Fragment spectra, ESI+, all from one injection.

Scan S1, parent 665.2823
strong (>30%): 301.1183 [C16H17N2O4+] 319.1287 [C16H19N2O5+]
medium (5-30%): 204.0652 [C11H10NO3+] 259.1078 [C14H15N2O3+] 337.1394 [C16H21N2O6+]
weak (<5%): 124.0761 206.0809 297.1227 [C17H17N2O3+] 474.1667 [C26H24N3O6+] 615.2435 [C33H35N4O8+ (loss of CH6O2)]
Likely formula C34H40N4O10 ([M+H]+, ion C34H41N4O10+). Class: Tetrapyrroles and derivatives. This scan alone may not settle the call. RT 294 s.

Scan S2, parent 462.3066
strong (>30%): 85.0653 [C5H9O+] 149.1325 [C11H17+]
medium (5-30%): 69.0705 [C5H9+] 71.0498 [C4H7O+] 93.0702 [C7H9+] 95.0858 [C7H11+] 107.0858 [C8H11+] 121.1014 [C9H13+] 123.1168 [C9H15+] 135.1171 [C10H15+]
Likely formula C23H40O8 ([M+NH4]+, ion C23H44NO8+). RT 298 s.

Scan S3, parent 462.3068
strong (>30%): 85.0653 [C5H9O+] 93.0703 [C7H9+] 107.0858 [C8H11+] 135.1169 [C10H15+]
medium (5-30%): 71.0498 [C4H7O+] 81.0703 [C6H9+] 121.1014 [C9H13+] 145.0497 [C6H9O4+] 149.1326 [C11H17+] 264.2321 [C17H30NO+]
Likely formula C23H40O8 ([M+NH4]+, ion C23H44NO8+). RT 299 s.

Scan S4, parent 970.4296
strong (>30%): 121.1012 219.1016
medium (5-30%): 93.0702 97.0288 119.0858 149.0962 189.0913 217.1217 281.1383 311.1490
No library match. No confident formula. By mass alone: 121.1012 C9H13+, 119.0858 C9H11+, 97.0288 C5H5O2+, 93.0702 C7H9+. RT 299 s.

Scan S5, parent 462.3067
strong (>30%): 85.0653 [C5H9O+] 93.0703 [C7H9+] 107.0858 [C8H11+] 135.1168 [C10H15+]
medium (5-30%): 71.0498 [C4H7O+] 133.1014 [C10H13+] 145.0493 [C6H9O4+] 149.1326 [C11H17+] 219.1742 [C15H23O+] 264.2323 [C17H30NO+]
Likely formula C23H40O8 ([M+NH4]+, ion C23H44NO8+). RT 300 s.

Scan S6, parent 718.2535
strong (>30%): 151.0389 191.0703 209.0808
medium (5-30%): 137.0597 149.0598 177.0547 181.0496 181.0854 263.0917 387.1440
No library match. Formula candidates: C31H44NO18+ (100% of fragment height). RT 300 s.

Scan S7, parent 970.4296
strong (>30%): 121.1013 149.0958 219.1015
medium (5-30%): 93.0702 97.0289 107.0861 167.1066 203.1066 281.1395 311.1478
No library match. No confident formula. By mass alone: 121.1013 C9H13+, 107.0861 C8H11+, 97.0289 C5H5O2+, 93.0702 C7H9+. RT 300 s.

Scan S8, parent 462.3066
strong (>30%): 125.0960 [C8H13O+] 133.1013 [C10H13+] 143.1066 [C8H15O2+] 149.1323 [C11H17+] 167.1432 [C11H19O+] 201.1636 [C15H21+] 219.1743 [C15H23O+]
medium (5-30%): 93.0706 [C7H9+] 107.0862 [C8H11+] 135.1172 [C10H15+]
Likely formula C23H40O8 ([M+NH4]+, ion C23H44NO8+). RT 301 s.

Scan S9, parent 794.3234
strong (>30%): 151.0390 [C8H7O3+] 191.0701 [C11H11O3+] 209.0809 [C11H13O4+] 387.1435 [C21H23O7+]
medium (5-30%): 167.0704 [C9H11O3+] 177.0547 [C10H9O3+] 181.0495 [C9H9O4+] 181.0856 [C10H13O3+] 193.0864 [C11H13O3+] 263.0915 [C14H15O5+]
Tentatively COc1cc(C(O)C(CO)Oc2c(OC)cc(C3OC(c4cc(OC)c(O)c(OC)c4)C4COCC34)cc2OC)ccc1OC1OC(CO)C(O)C(O)C1O or a related isomer (C38H48O17, [M+NH4]+). Class: Lignan glycosides. RT 303 s.

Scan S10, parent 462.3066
strong (>30%): 85.0653 [C5H9O+] 149.1325 [C11H17+]
medium (5-30%): 71.0498 [C4H7O+] 93.0704 [C7H9+] 107.0858 [C8H11+] 121.1012 [C9H13+] 133.1013 [C10H13+] 135.1169 [C10H15+] 167.1429 [C11H19O+] 219.1742 [C15H23O+]
Likely formula C23H40O8 ([M+NH4]+, ion C23H44NO8+). RT 303 s.

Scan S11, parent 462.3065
strong (>30%): 85.0653 [C5H9O+] 133.1013 [C10H13+] 143.1067 [C8H15O2+] 149.1325 [C11H17+] 167.1429 [C11H19O+] 219.1740 [C15H23O+]
medium (5-30%): 107.0857 [C8H11+] 125.0962 [C8H13O+] 201.1633 [C15H21+] 237.1844 [C15H25O2+]
Likely formula C23H40O8 ([M+NH4]+, ion C23H44NO8+). RT 304 s.

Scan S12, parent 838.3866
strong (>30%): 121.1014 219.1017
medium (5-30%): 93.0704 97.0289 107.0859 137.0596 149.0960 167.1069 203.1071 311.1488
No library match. No confident formula. By mass alone: 121.1014 C9H13+, 107.0859 C8H11+, 97.0289 C5H5O2+, 93.0704 C7H9+. RT 308 s.

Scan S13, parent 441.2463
strong (>30%): 397.1830 [C18H30NaO8+ (loss of C3H8)] 441.2450 [C21H38NaO8+ (precursor)]
medium (5-30%): 355.1723 [C16H28NaO7+ (loss of C5H10O)]
weak (<5%): 193.1198 [C10H18NaO2+] 203.0526 [C6H12NaO6+] 245.0633 [C8H14NaO7+] 261.1825 [C15H26NaO2+] 289.0527
Likely formula C21H38O8 ([M+Na]+, ion C21H38NaO8+). RT 309 s.

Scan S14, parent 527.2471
strong (>30%): 287.0374 [C9H12NaO9+] 289.0529 [C9H14NaO9+] 527.2460 [C24H40NaO11+ (precursor)]
medium (5-30%): 243.0475 [C8H12NaO7+] 245.0630 [C8H14NaO7+] 261.1817 263.1986 [C15H28NaO2+] 279.1921 483.2568 [C23H40NaO9+ (loss of CO2)]
weak (<5%): 201.0379
Likely formula C24H40O11 ([M+Na]+, ion C24H40NaO11+). RT 309 s.

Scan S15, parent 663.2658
strong (>30%): 473.1584 474.1653 [C26H24N3O6+] 505.1839 [C24H29N2O10+] 506.1927 [C27H28N3O7+]
medium (5-30%): 460.1859 472.1526 [C26H22N3O6+] 492.1729 [C23H28N2O10+•] 504.1782 [C27H26N3O7+] 523.1938 [C27H29N3O8+•] 645.2552 [C34H37N4O9+ (loss of H2O)]
Tentative composition C34H39N4O10+. RT 316 s.

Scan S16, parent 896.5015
strong (>30%): 162.0760 [C6H12NO4+] 294.1179 [C11H20NO8+]
medium (5-30%): 73.0290 [C3H5O2+] 97.0287 [C5H5O2+] 115.0392 [C5H7O3+] 126.0550 [C6H8NO2+] 211.0599 [C10H11O5+] 276.1081 [C11H18NO7+] 426.1608 [C16H28NO12+]
weak (<5%): 453.3350 [C30H45O3+]
Tentative composition C46H74NO16+. RT 318 s.

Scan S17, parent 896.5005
strong (>30%): 162.0760 [C6H12NO4+] 294.1181 [C11H20NO8+]
medium (5-30%): 97.0288 [C5H5O2+] 115.0390 [C5H7O3+] 211.0597 [C10H11O5+] 276.1068 426.1599 [C16H28NO12+]
weak (<5%): 204.0865 435.3261 [C30H43O2+] 453.3365 [C30H45O3+]
Tentative composition C46H74NO16+. RT 325 s.

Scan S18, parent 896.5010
strong (>30%): 162.0761 [C6H12NO4+] 294.1182 [C11H20NO8+]
medium (5-30%): 73.0293 [C3H5O2+] 97.0292 [C5H5O2+] 115.0392 [C5H7O3+] 204.0869 [C8H14NO5+] 211.0611 [C10H11O5+] 276.1088 [C11H18NO7+] 426.1608 [C16H28NO12+] 453.3366 [C30H45O3+]
Tentative composition C46H74NO16+. Class: Prenol lipids. RT 326 s.

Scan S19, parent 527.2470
strong (>30%): 483.2562 [C23H40NaO9+ (loss of CO2)] 509.2356 [C24H38NaO10+ (loss of H2O)] 527.2463 [C24H40NaO11+ (precursor)]
medium (5-30%): 289.0527 [C9H14NaO9+] 441.2460 [C21H38NaO8+ (loss of C3H2O3)] 465.2457 [C23H38NaO8+ (loss of CH2O3)]
weak (<5%): 261.1833 [C15H26NaO2+] 279.1928 [C15H28NaO3+] 423.2340
Likely formula C24H40O11 ([M+Na]+, ion C24H40NaO11+). RT 328 s.

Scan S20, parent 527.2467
strong (>30%): 483.2556 [C23H40NaO9+ (loss of CO2)] 527.2454 [C24H40NaO11+ (precursor)]
medium (5-30%): 289.0522 [C9H14NaO9+] 441.2442 465.2465 [C23H38NaO8+ (loss of CH2O3)] 509.2351 [C24H38NaO10+ (loss of H2O)]
weak (<5%): 227.0540 [C8H12NaO6+] 261.1828 [C15H26NaO2+] 279.1924 [C15H28NaO3+] 423.2306
Likely formula C24H40O11 ([M+Na]+, ion C24H40NaO11+). RT 329 s.

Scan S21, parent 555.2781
strong (>30%): 335.0945 [C11H20NaO10+] 555.2772 [C26H44NaO11+ (precursor)]
medium (5-30%): 333.0784 [C11H18NaO10+]
weak (<5%): 537.2655 [C26H42NaO10+ (loss of H2O)]
Tentative composition C26H44NaO11+. RT 329 s.

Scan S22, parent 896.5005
strong (>30%): 162.0761 [C6H12NO4+] 294.1182 [C11H20NO8+]
medium (5-30%): 73.0291 [C3H5O2+] 97.0288 [C5H5O2+] 115.0392 [C5H7O3+] 204.0862 [C8H14NO5+] 211.0603 [C10H11O5+] 219.1020 [C13H15O3+] 276.1082 [C11H18NO7+] 426.1599 [C16H28NO12+]
Tentative composition C46H74NO16+. Class: Prenol lipids. RT 330 s.

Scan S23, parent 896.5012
strong (>30%): 162.0760 [C6H12NO4+] 294.1182 [C11H20NO8+]
medium (5-30%): 97.0289 [C5H5O2+] 115.0391 [C5H7O3+] 211.0600 [C10H11O5+] 276.1078 [C11H18NO7+] 426.1603 [C16H28NO12+]
weak (<5%): 73.0293 [C3H5O2+] 84.0448 [C4H6NO+] 453.3356 [C30H45O3+]
Tentative composition C46H74NO16+. RT 331 s.

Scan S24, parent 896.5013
strong (>30%): 162.0760 [C6H12NO4+] 294.1184 [C11H20NO8+]
medium (5-30%): 73.0292 [C3H5O2+] 97.0289 [C5H5O2+] 115.0390 [C5H7O3+] 211.0602 [C10H11O5+] 426.1604 [C16H28NO12+] 453.3358 [C30H45O3+]
weak (<5%): 204.0869 276.1074 [C11H18NO7+]
Likely formula C46H73NO16 ([M+H]+, ion C46H74NO16+). RT 332 s.
Structure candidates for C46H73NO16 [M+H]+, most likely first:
- CC1(C)CC2C3=CCC4C5(C)CCC(OC6OC(COC7OCC(O)C(O)C7OC7OCC(O)C(O)C7O)C(O)C(O)C6N)C(C)(C)C5CCC4(C)C3(C)CC(O)C23CC1OC3=O (in silico), p=16%
- not listed, p=84%

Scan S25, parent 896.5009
strong (>30%): 162.0760 [C6H12NO4+] 294.1184 [C11H20NO8+]
medium (5-30%): 73.0290 [C3H5O2+] 97.0288 [C5H5O2+] 115.0388 [C5H7O3+] 211.0605 [C10H11O5+] 276.1078 [C11H18NO7+] 426.1608 [C16H28NO12+]
weak (<5%): 144.0649 [C6H10NO3+] 453.3362 [C30H45O3+]
Tentative composition C46H74NO16+. RT 334 s.

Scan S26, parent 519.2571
strong (>30%): 519.2563 [C26H40NaO9+ (precursor)]
medium (5-30%): 339.1923 [C20H28NaO3+] 341.2084 [C20H30NaO3+]
weak (<5%): 102.9386 137.0592 [C8H9O2+] 147.9263 151.8273 177.0528 [C8H10NaO3+]
Tentative composition C26H40NaO9+. RT 334 s.
Structure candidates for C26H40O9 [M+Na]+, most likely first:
- CC(=O)OC1(C)CC(=O)C2C(C(C(C)C)CC(O)C2(C)OC(C)=O)C2OC1CCC2(C)OC(C)=O, p=11%
- not listed, p=89%

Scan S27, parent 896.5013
strong (>30%): 162.0760 [C6H12NO4+] 294.1182 [C11H20NO8+]
medium (5-30%): 97.0288 [C5H5O2+] 115.0391 [C5H7O3+] 211.0602 [C10H11O5+] 426.1599 [C16H28NO12+]
weak (<5%): 73.0291 [C3H5O2+] 204.0869 [C8H14NO5+] 258.0975 [C11H16NO6+] 276.1086 [C11H18NO7+]
Tentative composition C46H74NO16+. RT 335 s.

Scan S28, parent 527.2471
strong (>30%): 289.0528 [C9H14NaO9+] 527.2456 [C24H40NaO11+ (precursor)]
medium (5-30%): 245.0624 279.1928 [C15H28NaO3+] 287.0371 [C9H12NaO9+] 441.2480 [C21H38NaO8+ (loss of C3H2O3)] 483.2553 [C23H40NaO9+ (loss of CO2)]
weak (<5%): 243.0477 [C8H12NaO7+] 261.1830 [C15H26NaO2+] 509.2367 [C24H38NaO10+ (loss of H2O)]
Likely formula C24H40O11 ([M+Na]+, ion C24H40NaO11+). RT 335 s.

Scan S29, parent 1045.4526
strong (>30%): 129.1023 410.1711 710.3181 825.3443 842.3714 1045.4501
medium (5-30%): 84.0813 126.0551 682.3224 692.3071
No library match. No confident formula. By mass alone: 84.0813 C5H10N+. Often a marker: 84.0813 (lysine or pipecolate immonium); isomers are possible. RT 336 s.

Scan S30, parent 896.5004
strong (>30%): 162.0760 [C6H12NO4+] 294.1182 [C11H20NO8+]
medium (5-30%): 73.0289 [C3H5O2+] 97.0289 [C5H5O2+] 115.0392 [C5H7O3+] 211.0599 [C10H11O5+] 219.1017 [C13H15O3+] 276.1065 426.1600 [C16H28NO12+] 453.3350
Tentative composition C46H74NO16+. Class: Prenol lipids. RT 338 s.

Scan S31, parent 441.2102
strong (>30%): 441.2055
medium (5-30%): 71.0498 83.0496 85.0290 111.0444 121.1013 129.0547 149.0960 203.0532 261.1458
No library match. Formula candidates: C20H34NaO9+ (95% of fragment height). By mass alone: 121.1013 C9H13+, 111.0444 C6H7O2+, 85.0290 C4H5O2+, 83.0496 C5H7O+, 71.0498 C4H7O+. RT 339 s.

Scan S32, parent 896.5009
strong (>30%): 162.0760 [C6H12NO4+] 294.1188 [C11H20NO8+]
medium (5-30%): 73.0291 [C3H5O2+] 97.0288 [C5H5O2+] 115.0393 [C5H7O3+] 211.0601 [C10H11O5+] 426.1600 [C16H28NO12+] 453.3354 [C30H45O3+]
weak (<5%): 258.0984 [C11H16NO6+] 276.1076 [C11H18NO7+]
Tentative composition C46H74NO16+. RT 339 s.

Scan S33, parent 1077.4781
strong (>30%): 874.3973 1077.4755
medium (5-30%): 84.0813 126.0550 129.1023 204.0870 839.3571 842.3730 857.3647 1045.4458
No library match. No confident formula. Mass differences fit C8H13NO5 to 874.3973. By mass alone: 84.0813 C5H10N+. Often a marker: 84.0813 (lysine or pipecolate immonium); isomers are possible. RT 340 s.

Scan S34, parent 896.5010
strong (>30%): 162.0760 [C6H12NO4+] 294.1182 [C11H20NO8+]
medium (5-30%): 73.0291 [C3H5O2+] 97.0289 [C5H5O2+] 115.0392 [C5H7O3+] 211.0599 [C10H11O5+] 276.1083 [C11H18NO7+] 426.1602 [C16H28NO12+]
weak (<5%): 126.0556 453.3394
Tentative composition C46H74NO16+. RT 341 s.

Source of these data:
Sample origin: Albizia julibrissin
MS platform: Orbitrap Fusion
Sample: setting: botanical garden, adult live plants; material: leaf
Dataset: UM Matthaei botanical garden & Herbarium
Keywords: Plant peptides
Accession: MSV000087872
